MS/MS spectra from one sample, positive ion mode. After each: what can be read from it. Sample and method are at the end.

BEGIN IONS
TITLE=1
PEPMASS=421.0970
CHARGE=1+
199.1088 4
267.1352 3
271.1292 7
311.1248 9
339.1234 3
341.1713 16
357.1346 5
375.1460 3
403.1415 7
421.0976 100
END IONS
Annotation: No confident match or formula. RT = 246 s

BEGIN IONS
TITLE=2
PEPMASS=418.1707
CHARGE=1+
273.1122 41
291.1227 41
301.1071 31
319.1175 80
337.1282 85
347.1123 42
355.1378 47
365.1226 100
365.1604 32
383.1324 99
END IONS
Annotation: Likely formula C18H24O10 ([M+NH4]+, ion C18H28NO10+). RT = 248 s

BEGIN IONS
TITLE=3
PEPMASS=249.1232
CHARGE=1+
121.1015 5
147.1170 9 C11H15+
161.0959 5 C11H13O+
189.0903 5
190.0863 67 C11H12NO2+
203.1054 7
204.1020 100 C12H14NO2+
231.0640 5
232.0968 17 C13H14NO3+
249.1224 14 C13H17N2O3+ (precursor)
END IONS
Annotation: Likely formula C13H16N2O3 ([M+H]+, ion C13H17N2O3+). Estimated probability 0.89. RT = 299 s.
Structure candidates for C13H16N2O3 [M+H]+, most likely first: 2-(5-methoxy-1,3-dimethyl-2-oxoindol-3-yl)acetamide, COc1ccc2c(c1)C(C)(CC(N)=O)C(=O)N2C: 0.30; something else: 0.70

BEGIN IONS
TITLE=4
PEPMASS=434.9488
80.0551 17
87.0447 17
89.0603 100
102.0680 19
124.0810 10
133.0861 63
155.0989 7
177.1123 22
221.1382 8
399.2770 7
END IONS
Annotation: Fragments with one fitting formula: 89.0603 C4H9O2+, 87.0447 C4H7O2+. Commonly read as 89.0603 (polyethylene glycol unit), though other structures fit. RT = 360 s

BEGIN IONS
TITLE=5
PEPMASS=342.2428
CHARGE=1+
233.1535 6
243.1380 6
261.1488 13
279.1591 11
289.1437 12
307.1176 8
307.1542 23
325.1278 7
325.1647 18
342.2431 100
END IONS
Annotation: Tentative composition C22H32NO2+. RT = 394 s

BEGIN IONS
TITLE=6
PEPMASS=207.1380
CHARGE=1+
107.0859 17 C8H11+
119.0858 32 C9H11+
143.0855 13 C11H11+
147.1168 25 C11H15+
151.0754 11 C9H11O2+
156.0934 26 C12H12+•
161.1325 16 C12H17+
171.1168 100 C13H15+
189.1274 33 C13H17O+
207.1379 29 C13H19O2+ (precursor)
END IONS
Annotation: Likely formula C13H18O2 ([M+H]+, ion C13H19O2+). Estimated probability 0.75. RT = 426 s.
Structure candidates for C13H18O2 [M+H]+, most likely first: CC1=CCC2(O1)C(C)=CC(=O)CC2(C)C: 0.05; 4-Oxo-b-ionone, CC(=O)C=CC1=C(C)C(=O)CCC1(C)C: 0.05; 3,5,5-trimethyl-4-[(E)-3-oxobut-1-enyl]cyclohex-2-en-1-one, CC(=O)C=CC1C(C)=CC(=O)CC1(C)C: 0.05; C=C1C=CCC(C)(C)C1(O)C=CC(C)=O: 0.03; something else: 0.82

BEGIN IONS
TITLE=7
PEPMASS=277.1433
107.0859 19 C8H11+
119.0858 23 C9H11+
157.1011 19 C12H13+
171.1169 26 C13H15+
189.1274 25 C13H17O+
213.1273 27 C15H17O+
217.1224 29 C14H17O2+
231.1379 43 C15H19O2+
259.1325 56
277.1438 100 C16H21O4+ (precursor)
END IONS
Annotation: Composition C16H21O4+; not identified further. Estimated probability 1.00. RT = 447 s

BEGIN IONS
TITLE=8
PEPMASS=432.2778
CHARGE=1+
81.0705 31 C6H9+
83.0498 28 C5H7O+
93.0704 16 C7H9+
95.0861 33 C7H11+
109.1016 22 C8H13+
121.1015 24
126.0222 100 C2H8NO3S+
163.1119 17 C11H15O+
208.0639 24 C7H14NO4S+
397.2019 15
END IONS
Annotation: Likely formula C22H41NO5S ([M+H]+, ion C22H42NO5S+). Estimated probability 0.80. RT = 469 s

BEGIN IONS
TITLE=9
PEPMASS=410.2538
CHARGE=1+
159.0806 23 C11H11O+
177.0914 28 C11H13O2+
191.1065 24 C12H15O2+
219.1015 44 C13H15O3+
237.1118 100
347.1856 27 C20H27O5+
357.2065 25 C22H29O4+
375.1790 42
375.2176 29 C22H31O5+
393.1899 31
END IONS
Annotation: Likely formula C22H32O6 ([M+NH4]+, ion C22H36NO6+). Estimated probability 0.99. RT = 495 s

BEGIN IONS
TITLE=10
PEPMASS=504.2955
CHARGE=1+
81.0706 100 C6H9+
93.0703 28 C7H9+
95.0859 39 C7H11+
107.0859 34 C8H11+
109.1016 46 C8H13+
121.1014 47
133.1010 27
135.1167 30 C10H15+
147.1168 32 C11H15+
276.2675 47
END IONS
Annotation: Likely formula C28H38O7 ([M+NH4]+, ion C28H42NO7+). Estimated probability 0.77. RT = 517 s

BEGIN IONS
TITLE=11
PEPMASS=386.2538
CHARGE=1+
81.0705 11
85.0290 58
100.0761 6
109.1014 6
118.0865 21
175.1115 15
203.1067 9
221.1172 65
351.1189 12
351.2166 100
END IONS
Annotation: Composition C20H36NO6+; not identified further. RT = 542 s

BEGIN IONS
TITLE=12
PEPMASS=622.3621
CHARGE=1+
81.0705 40 C6H9+
93.0703 29 C7H9+
121.0650 43 C8H9O+
123.1172 39 C9H15+
139.0754 82 C8H11O2+
439.3205 63
457.3312 80
475.3419 100 C29H47O5+
507.3674 68
586.5654 23
END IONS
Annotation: Tentative composition C30H56NO10S+. Estimated probability 0.75. RT = 556 s

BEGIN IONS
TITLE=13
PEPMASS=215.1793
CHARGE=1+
102.0013 40
105.0703 100 C8H9+
143.0854 34 C11H11+
145.1011 38
159.1171 33 C12H15+
169.1013 34
173.0958 36
187.1120 35
197.0961 44
215.1784 47 C16H23+ (precursor)
END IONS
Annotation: Tentative composition C16H23+. Estimated probability 0.82. RT = 578 s

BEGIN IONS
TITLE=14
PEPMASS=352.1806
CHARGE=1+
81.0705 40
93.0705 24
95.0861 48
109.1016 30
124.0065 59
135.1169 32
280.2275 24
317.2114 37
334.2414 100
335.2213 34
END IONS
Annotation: Fragments with one fitting formula: 135.1169 C10H15+, 109.1016 C8H13+, 95.0861 C7H11+, 93.0705 C7H9+, 81.0705 C6H9+. RT = 585 s

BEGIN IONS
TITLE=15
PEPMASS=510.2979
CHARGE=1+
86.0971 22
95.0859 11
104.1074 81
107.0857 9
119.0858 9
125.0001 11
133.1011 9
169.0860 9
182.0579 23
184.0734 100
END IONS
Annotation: Candidate ion formulas, none certain: C27H45NO6P+ (score 0.51, explains 92%). If right, neutral C27H44NO6P, [M+H]+. If C27H45NO6P+: assigned ions: 184.0734 C5H15NO4P+, 182.0579 C5H13NO4P+, 169.0860 C9H13O3+, 125.0001 C2H6O4P+, 119.0858 C9H11+, 107.0857 C8H11+, 104.1074 C5H14NO+, 95.0859 C7H11+, 86.0971 C5H12N+. RT = 598 s

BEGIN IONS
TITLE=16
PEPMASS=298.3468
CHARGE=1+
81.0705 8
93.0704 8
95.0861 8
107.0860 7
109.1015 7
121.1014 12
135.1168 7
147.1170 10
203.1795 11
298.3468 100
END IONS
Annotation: Tentative composition C20H44N+. RT = 617 s

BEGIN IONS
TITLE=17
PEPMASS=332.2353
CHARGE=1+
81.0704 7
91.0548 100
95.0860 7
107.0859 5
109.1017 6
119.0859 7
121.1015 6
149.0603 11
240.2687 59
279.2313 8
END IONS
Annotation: Fragments with one fitting formula: 119.0859 C9H11+, 109.1017 C8H13+, 107.0859 C8H11+, 95.0860 C7H11+, 91.0548 C7H7+, 81.0704 C6H9+. Commonly read as 91.0548 (benzyl or tropylium), though other structures fit. RT = 630 s

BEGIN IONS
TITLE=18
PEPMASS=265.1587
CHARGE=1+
81.0705 13 C6H9+
95.0861 17 C7H11+
107.0860 14 C8H11+
109.1015 14 C8H13+
195.1173 12 C15H15+
221.1325 11 C17H17+
232.1246 13 C18H16+•
247.1505 23
250.1351 12 C18H18O+•
265.1585 100 C19H21O+ (precursor)
END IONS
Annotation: Composition C19H21O+; not identified further. Estimated probability 0.96. RT = 636 s

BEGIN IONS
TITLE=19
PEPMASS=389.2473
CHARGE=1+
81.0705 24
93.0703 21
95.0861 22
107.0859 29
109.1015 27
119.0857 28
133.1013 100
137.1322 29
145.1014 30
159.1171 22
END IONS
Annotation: Candidate ion formulas, none certain: C27H33O2+ (score 0.79, explains 86%). If C27H33O2+: peaks explained: 159.1171 C12H15+, 137.1322 C10H17+, 119.0857 C9H11+, 109.1015 C8H13+, 107.0859 C8H11+, 95.0861 C7H11+, 93.0703 C7H9+, 81.0705 C6H9+. RT = 656 s

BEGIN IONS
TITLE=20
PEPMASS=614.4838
81.0705 12 C6H9+
85.1018 17 C6H13+
89.0604 100 C4H9O2+
95.0859 8 C7H11+
109.1014 9 C8H13+
117.0916 9 C6H13O2+
133.0863 60
133.1015 15
177.1125 19 C8H17O4+
415.2558 10 C18H39O10+
END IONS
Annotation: Likely formula C31H64O10 ([M+NH4]+, ion C31H68NO10+). Class: Organooxygen compounds. Estimated probability 0.78. RT = 663 s.
Structure candidates for C31H64O10 [M+NH4]+, most likely first: CCCCCCCCCCCCCOCCOCCOCCOCCOCCOCCOCCOCCOCCO: 0.17; CC(C)CCCCCCCCCCOCCOCCOCCOCCOCCOCCOCCOCCOCCO: 0.07; something else: 0.76

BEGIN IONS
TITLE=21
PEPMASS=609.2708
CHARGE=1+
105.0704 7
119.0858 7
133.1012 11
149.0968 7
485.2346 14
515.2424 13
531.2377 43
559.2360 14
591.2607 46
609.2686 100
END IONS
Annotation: Candidate ion formulas, none certain: C35H37N4O6+ (score 0.41, explains 85%). Fragments with one fitting formula: 149.0968 C10H13O+, 119.0858 C9H11+, 105.0704 C8H9+. RT = 672 s

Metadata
Source given for the study: environmental samples
Acquired on: Q Exactive
Study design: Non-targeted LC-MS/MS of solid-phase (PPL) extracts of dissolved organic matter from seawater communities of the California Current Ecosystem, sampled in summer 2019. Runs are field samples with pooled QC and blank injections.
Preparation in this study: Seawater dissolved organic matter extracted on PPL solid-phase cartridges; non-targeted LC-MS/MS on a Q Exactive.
Extract: PPL solid-phase extraction
Setting: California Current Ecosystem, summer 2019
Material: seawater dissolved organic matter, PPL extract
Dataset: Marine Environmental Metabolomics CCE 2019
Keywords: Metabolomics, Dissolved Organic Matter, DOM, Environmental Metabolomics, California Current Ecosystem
